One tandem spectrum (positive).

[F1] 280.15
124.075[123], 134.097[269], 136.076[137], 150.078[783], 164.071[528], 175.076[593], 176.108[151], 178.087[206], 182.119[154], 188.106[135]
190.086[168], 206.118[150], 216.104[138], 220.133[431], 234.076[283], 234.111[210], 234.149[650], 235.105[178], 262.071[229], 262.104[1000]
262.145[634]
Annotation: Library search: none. No confident formula. By mass alone: 136.076 C8H10NO+, 134.097 C9H12N+. It comes off at 1.8 min.

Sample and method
Source given for the study: environmental samples
Mass spectrometer: Q Exactive
Study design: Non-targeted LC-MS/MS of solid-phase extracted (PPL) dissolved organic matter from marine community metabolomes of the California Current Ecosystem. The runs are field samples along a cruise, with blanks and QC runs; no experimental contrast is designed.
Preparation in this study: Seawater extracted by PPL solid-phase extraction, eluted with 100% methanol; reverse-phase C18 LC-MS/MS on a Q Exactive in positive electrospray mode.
Material: seawater dissolved organic matter
Method: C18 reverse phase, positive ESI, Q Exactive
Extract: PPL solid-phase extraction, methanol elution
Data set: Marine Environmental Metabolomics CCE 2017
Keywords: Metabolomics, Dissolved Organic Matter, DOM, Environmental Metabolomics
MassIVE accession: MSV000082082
